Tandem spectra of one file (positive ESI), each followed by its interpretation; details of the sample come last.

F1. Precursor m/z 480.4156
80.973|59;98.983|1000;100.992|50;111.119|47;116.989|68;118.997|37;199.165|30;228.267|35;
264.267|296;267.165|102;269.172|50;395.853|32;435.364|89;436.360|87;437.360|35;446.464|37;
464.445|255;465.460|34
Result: C26H59NO4P+; most likely C26H55O4P as [M+NH4]+. No structure assigned. Likely class: Organic phosphoric acids and derivatives. (p = 0.78). Retention 531 s.
Peak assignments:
  98.983 = H4O4P+
  80.973 = H2O3P+
Ranked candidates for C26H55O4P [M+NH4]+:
  didodecyl ethyl phosphate, CCCCCCCCCCCCOP(=O)(OCC)OCCCCCCCCCCCC (0.30)
  something else (0.70)

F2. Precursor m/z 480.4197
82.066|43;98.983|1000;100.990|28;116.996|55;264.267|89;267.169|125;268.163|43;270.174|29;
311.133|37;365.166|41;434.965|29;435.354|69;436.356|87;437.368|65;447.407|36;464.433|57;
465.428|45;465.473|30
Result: C26H59NO4P+; most likely C26H55O4P as [M+NH4]+. No structure assigned. Likely class: Organic phosphoric acids and derivatives. (p = 0.78). Retention 532 s.
Peak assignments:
  436.356 = C23H51NO4P+ (loss of C3H8)
  435.354 = C24H52O4P+ (loss of C2H7N)
  267.169 = C12H28O4P+
  98.983 = H4O4P+
Ranked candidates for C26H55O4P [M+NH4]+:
  didodecyl ethyl phosphate, CCCCCCCCCCCCOP(=O)(OCC)OCCCCCCCCCCCC (0.30)
  something else (0.70)

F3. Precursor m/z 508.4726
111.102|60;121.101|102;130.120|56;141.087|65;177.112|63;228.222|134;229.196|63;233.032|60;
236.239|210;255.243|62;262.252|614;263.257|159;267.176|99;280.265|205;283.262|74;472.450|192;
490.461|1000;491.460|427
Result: C32H62NO3+; most likely C32H61NO3 as [M+H]+. No structure assigned. (p = 0.94). Retention 532 s.
Peak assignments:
  490.461 = C32H60NO2+ (loss of H2O)
  472.450 = C32H58NO+ (loss of 2 H2O)
  283.262 = C18H35O2+
  262.252 = C18H32N+
  229.196 = C17H25+
  121.101 = C9H13+

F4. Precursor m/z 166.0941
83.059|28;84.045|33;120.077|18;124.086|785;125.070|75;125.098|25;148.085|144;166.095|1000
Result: C8H12N3O+; most likely C8H11N3O as [M+H]+. No structure assigned. (p = 0.90). Retention 535 s.
Peak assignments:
  166.095 = precursor
  148.085 = C8H10N3+ (loss of H2O)
  125.070 = C6H9N2O+ (loss of C2H3N)
  124.086 = C6H10N3+ (loss of C2H2O)
  84.045 = C4H6NO+ (loss of C4H6N2)
Ranked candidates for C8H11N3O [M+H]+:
  CC(=O)Nc1ccc(C)c(N)n1 (in silico) (0.08)
  CC(=O)Nc1cc(C)cc(N)n1 (in silico) (0.04)
  CC(=O)Nc1nc(N)ccc1C (in silico) (0.03)
  something else (0.85)

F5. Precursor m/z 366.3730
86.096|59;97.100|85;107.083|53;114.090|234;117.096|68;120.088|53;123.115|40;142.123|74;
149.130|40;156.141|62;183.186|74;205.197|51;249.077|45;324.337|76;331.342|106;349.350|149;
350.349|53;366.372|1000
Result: Likely the lipid FA 24:1 amide (C24H47NO, [M+H]+). Retention 535 s.

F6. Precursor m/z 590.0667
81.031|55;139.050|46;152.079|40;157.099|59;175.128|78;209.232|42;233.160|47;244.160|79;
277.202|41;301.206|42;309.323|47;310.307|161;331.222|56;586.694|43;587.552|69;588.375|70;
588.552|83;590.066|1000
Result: Reads as inorganic or metal-containing ion. This scan alone may not settle the call. (p = 0.74). Retention 535 s.

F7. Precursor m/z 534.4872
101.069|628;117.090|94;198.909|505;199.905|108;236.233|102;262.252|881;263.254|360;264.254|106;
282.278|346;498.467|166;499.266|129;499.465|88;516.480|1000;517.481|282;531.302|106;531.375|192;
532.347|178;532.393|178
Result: Best ion formula, uncertain: C34H64NO3+. Retention 536 s.

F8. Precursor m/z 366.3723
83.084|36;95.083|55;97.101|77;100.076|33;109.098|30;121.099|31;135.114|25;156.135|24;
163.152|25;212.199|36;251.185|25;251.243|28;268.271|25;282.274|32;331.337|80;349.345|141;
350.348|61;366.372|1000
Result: Likely the lipid FA 24:1 amide (C24H47NO, [M+H]+). Retention 537 s.

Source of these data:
Source: Homo sapiens
Mass spectrometer: maXis impact HD
Extract: 90% ethanol-water
Method: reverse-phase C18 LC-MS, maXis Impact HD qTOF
Material: stool (fecal swab)
Study: American Gut Phase 1 - Metabolomics
